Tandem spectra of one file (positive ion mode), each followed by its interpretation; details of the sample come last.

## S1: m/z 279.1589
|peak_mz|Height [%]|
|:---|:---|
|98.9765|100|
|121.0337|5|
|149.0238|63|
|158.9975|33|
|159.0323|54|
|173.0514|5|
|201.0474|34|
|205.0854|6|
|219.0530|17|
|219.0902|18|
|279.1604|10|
Probably not a sample metabolite as such: calcium adduct ion, CaC10H27N2O4+. Confidence 0.73. It comes off at 661 s.

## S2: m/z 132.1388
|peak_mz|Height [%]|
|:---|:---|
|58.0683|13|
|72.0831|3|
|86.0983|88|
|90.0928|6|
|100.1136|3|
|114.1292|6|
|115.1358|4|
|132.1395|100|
Best ion formula, uncertain: C7H18NO+. A better scan would help confirm this. Much of the strong signal is not assigned to this ion. It comes off at 674 s.

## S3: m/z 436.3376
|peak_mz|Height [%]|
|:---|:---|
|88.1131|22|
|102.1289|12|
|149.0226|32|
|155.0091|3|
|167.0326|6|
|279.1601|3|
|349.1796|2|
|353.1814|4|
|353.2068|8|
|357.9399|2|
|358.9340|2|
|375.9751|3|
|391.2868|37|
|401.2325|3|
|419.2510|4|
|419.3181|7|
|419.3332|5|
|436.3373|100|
By mass alone: 102.1289 C6H16N+, 88.1131 C5H14N+. No confident formula. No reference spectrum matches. It comes off at 718 s.

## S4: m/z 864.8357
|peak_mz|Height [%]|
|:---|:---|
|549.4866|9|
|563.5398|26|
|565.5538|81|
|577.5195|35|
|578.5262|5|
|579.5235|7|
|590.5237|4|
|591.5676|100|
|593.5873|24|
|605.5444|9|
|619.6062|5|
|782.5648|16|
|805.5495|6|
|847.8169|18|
Best ion formula, uncertain: C55H110NO5+. A better scan would help confirm this. It comes off at 672 s.

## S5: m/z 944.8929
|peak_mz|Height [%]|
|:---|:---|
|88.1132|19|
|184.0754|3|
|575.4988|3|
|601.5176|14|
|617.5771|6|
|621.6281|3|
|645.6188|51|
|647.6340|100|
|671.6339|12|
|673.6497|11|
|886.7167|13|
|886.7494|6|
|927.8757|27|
Best ion formula, uncertain: C61H118NO5+. It comes off at 691 s.
Peak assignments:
- 645.6188 C43H81O3+
- 647.6340 C43H83O3+
- 671.6339 C45H83O3+
- 673.6497 C45H85O3+
- 927.8757 C61H115O5+ (loss of NH3)

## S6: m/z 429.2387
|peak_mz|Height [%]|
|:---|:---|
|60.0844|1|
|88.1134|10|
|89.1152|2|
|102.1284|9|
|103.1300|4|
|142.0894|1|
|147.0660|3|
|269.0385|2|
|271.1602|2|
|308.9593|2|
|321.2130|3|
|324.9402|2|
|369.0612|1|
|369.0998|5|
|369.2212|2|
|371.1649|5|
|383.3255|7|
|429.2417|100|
By mass alone: 102.1284 C6H16N+. No confident formula. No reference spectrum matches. It comes off at 689 s.

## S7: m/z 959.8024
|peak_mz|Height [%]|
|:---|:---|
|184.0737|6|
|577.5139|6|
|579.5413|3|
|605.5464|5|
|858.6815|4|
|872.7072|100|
Best ion formula, uncertain: C61H108NaO6+. This ion alone may not settle the call. It comes off at 645 s.

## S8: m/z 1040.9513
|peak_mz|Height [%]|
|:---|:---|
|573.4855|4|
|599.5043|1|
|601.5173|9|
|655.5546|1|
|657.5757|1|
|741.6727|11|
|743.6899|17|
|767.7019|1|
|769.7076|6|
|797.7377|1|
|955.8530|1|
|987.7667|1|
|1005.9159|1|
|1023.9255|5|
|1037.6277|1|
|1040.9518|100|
Neutral losses: NH3 to 1023.9255. No confident formula. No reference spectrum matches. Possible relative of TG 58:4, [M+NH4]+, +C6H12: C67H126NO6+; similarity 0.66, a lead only. It comes off at 696 s.

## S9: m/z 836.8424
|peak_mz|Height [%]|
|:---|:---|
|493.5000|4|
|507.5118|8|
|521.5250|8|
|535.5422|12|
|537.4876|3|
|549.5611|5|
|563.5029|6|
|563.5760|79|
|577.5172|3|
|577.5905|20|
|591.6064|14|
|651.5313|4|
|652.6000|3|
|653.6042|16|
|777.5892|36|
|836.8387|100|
Best ion formula, uncertain: C54H110NO4+. Confidence 0.60. It comes off at 698 s.
Peak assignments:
- 493.5000 C33H65O2+
- 507.5118 C34H67O2+
- 549.5611 C37H73O2+
- 563.5760 C38H75O2+
- 577.5905 C39H77O2+
- 591.6064 C40H79O2+
- 836.8387 C54H110NO4+ precursor

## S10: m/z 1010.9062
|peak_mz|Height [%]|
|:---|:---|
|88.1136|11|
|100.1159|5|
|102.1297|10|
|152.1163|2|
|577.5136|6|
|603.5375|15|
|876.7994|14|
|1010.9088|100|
Best ion formula, uncertain: C65H120NO6+. It comes off at 632 s.

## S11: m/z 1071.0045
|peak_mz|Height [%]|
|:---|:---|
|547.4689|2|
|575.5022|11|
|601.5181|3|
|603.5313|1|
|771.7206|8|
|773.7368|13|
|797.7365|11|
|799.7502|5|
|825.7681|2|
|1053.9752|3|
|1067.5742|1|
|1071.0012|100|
Best ion formula, uncertain: C69H132NO6+. It comes off at 735 s.
Peak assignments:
- 601.5181 C39H69O4+
- 771.7206 C51H95O4+
- 773.7368 C51H97O4+
- 797.7365 C53H97O4+
- 825.7681 C55H101O4+
- 1053.9752 C69H129O6+ (loss of NH3)
- 1071.0012 C69H132NO6+ precursor

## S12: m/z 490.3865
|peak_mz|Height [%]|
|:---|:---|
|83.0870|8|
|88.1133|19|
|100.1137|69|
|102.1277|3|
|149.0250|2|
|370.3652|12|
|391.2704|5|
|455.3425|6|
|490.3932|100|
Best ion formula, uncertain: C30H52NO4+. A better scan would help confirm this. It comes off at 666 s.

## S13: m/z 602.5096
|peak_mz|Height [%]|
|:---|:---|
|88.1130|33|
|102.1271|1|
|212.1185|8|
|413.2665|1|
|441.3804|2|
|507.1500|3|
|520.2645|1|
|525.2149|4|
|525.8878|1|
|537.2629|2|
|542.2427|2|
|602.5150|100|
Best ion formula, uncertain: C38H68NO4+. A better scan would help confirm this. Confidence 0.51. It comes off at 795 s.
Peak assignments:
- 88.1130 C5H14N+
- 602.5150 C38H68NO4+ precursor

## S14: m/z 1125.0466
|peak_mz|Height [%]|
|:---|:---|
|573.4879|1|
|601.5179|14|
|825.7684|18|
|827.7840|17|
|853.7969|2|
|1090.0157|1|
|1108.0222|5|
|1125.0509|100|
Best ion formula, uncertain: C73H138NO6+. It comes off at 763 s.
Peak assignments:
- 825.7684 C55H101O4+
- 827.7840 C55H103O4+
- 1108.0222 C73H135O6+ (loss of NH3)
- 1125.0509 C73H138NO6+ precursor

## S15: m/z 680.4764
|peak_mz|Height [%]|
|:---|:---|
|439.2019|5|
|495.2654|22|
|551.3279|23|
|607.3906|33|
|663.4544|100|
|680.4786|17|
Likely Tris(2,4-di-tert-butylphenyl)phosphate, CC(C)(C)c1ccc(OP(=O)(Oc2ccc(C(C)(C)C)cc2C(C)(C)C)Oc2ccc(C(C)(C)C)cc2C(C)(C)C)c(C(C)(C)C)c1 or a close isomer (C42H63O4P, [M+NH4]+). Confidence 0.78. It comes off at 863 s.
Peak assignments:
- 439.2019 C26H32O4P+
- 495.2654 C30H40O4P+
- 551.3279 C34H48O4P+
- 607.3906 C38H56O4P+ (loss of C4H11N)
- 663.4544 C42H64O4P+ (loss of NH3)
- 680.4786 C42H67NO4P+ precursor
Possible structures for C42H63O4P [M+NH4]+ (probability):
- Tris(2,4-di-tert-butylphenyl)phosphate, CC(C)(C)c1ccc(OP(=O)(Oc2ccc(C(C)(C)C)cc2C(C)(C)C)Oc2ccc(C(C)(C)C)cc2C(C)(C)C)c(C(C)(C)C)c1, p=36%
- tris(3,5-ditert-butylphenyl) phosphate, CC(C)(C)c1cc(OP(=O)(Oc2cc(C(C)(C)C)cc(C(C)(C)C)c2)Oc2cc(C(C)(C)C)cc(C(C)(C)C)c2)cc(C(C)(C)C)c1, p=4%
- other, p=60%

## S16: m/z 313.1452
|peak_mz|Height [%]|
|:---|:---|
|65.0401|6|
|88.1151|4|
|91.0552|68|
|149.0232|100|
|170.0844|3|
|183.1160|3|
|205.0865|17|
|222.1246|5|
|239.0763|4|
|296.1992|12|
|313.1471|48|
Likely Benzyl butyl phthalate, CCCCOC(=O)c1ccccc1C(=O)OCc1ccccc1 or a close isomer (C19H20O4, [M+H]+). Confidence 0.80. It comes off at 659 s.
Peak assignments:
- 91.0552 C7H7+
- 149.0232 C8H5O3+
- 205.0865 C12H13O3+
- 313.1471 C19H21O4+ precursor
Possible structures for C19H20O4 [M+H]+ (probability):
- Benzyl butyl phthalate, CCCCOC(=O)c1ccccc1C(=O)OCc1ccccc1, p=44%
- other, p=56%

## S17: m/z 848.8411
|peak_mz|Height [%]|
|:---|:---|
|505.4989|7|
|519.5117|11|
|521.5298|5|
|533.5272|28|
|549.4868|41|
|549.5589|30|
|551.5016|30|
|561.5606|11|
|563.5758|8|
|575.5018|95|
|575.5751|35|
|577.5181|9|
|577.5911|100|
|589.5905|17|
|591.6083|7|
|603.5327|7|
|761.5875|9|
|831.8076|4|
Best ion formula, uncertain: C55H110NO4+. This ion alone may not settle the call. Confidence 0.53. It comes off at 688 s.
Peak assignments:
- 505.4989 C34H65O2+
- 521.5298 C35H69O2+
- 549.5589 C37H73O2+
- 551.5016 C35H67O4+
- 561.5606 C38H73O2+
- 563.5758 C38H75O2+
- 575.5751 C39H75O2+
- 577.5911 C39H77O2+
- 589.5905 C40H77O2+
- 591.6083 C40H79O2+

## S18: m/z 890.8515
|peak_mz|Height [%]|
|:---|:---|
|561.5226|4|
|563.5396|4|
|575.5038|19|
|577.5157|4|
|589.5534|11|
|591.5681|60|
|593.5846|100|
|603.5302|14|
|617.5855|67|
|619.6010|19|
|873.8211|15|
Ion formula C57H112NO5+; adduct and structure open. A better scan would help confirm this. It comes off at 673 s.

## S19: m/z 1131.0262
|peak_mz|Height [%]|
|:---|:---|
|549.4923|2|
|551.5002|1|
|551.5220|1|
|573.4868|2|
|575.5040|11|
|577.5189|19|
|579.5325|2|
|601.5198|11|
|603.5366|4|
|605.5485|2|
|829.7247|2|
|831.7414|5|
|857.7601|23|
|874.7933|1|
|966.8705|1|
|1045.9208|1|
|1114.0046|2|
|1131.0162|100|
C71H136NO8+; most likely C71H132O8 as [M+NH4]+. No structure assigned. It comes off at 681 s.

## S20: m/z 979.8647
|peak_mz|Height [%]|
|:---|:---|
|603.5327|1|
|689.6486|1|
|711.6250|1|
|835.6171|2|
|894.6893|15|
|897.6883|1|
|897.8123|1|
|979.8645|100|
Ion formula C62H116NaO6+; adduct and structure open. This ion alone may not settle the call. It comes off at 686 s.

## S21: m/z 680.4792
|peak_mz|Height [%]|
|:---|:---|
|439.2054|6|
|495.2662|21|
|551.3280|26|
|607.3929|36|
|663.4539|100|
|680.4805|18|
Likely Tris(2,4-di-tert-butylphenyl)phosphate, CC(C)(C)c1ccc(OP(=O)(Oc2ccc(C(C)(C)C)cc2C(C)(C)C)Oc2ccc(C(C)(C)C)cc2C(C)(C)C)c(C(C)(C)C)c1 or a close isomer (C42H63O4P, [M+NH4]+). Confidence 0.78. It comes off at 890 s.
Peak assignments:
- 439.2054 C26H32O4P+
- 495.2662 C30H40O4P+
- 551.3280 C34H48O4P+
- 607.3929 C38H56O4P+ (loss of C4H11N)
- 663.4539 C42H64O4P+ (loss of NH3)
- 680.4805 C42H67NO4P+ precursor
Possible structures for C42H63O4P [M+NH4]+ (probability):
- Tris(2,4-di-tert-butylphenyl)phosphate, CC(C)(C)c1ccc(OP(=O)(Oc2ccc(C(C)(C)C)cc2C(C)(C)C)Oc2ccc(C(C)(C)C)cc2C(C)(C)C)c(C(C)(C)C)c1, p=36%
- tris(3,5-ditert-butylphenyl) phosphate, CC(C)(C)c1cc(OP(=O)(Oc2cc(C(C)(C)C)cc(C(C)(C)C)c2)Oc2cc(C(C)(C)C)cc(C(C)(C)C)c2)cc(C(C)(C)C)c1, p=4%
- other, p=60%

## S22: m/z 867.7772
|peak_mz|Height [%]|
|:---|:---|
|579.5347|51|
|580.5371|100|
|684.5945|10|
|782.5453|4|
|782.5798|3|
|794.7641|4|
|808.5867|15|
Ion formula C55H104NaO5+; adduct and structure open. This ion alone may not settle the call. It comes off at 659 s.

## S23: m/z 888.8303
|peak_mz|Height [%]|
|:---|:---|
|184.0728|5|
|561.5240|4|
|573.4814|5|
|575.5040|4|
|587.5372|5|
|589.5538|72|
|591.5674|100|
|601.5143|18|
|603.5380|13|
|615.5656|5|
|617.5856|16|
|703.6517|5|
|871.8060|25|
Ion formula C57H110NO5+; adduct and structure open. It comes off at 660 s.

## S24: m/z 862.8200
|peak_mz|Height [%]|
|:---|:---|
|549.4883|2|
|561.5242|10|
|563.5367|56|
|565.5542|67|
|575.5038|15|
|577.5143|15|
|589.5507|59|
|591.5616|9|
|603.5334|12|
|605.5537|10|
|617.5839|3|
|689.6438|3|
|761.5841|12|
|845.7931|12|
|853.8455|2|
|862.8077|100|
Best ion formula, uncertain: C55H108NO5+. This ion alone may not settle the call. It comes off at 659 s.

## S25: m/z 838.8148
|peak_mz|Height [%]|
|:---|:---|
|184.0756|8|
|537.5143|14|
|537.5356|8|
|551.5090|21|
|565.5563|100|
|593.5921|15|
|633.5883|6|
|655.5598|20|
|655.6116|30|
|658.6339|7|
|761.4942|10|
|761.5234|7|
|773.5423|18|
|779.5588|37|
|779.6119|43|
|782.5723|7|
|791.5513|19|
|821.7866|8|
Ion formula C53H108NO5+; adduct and structure open. It comes off at 671 s.

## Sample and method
Organism: Mus musculus
Genotype: db/m
Enos background: +/+
Material: sciatic nerve
Health: control
Project: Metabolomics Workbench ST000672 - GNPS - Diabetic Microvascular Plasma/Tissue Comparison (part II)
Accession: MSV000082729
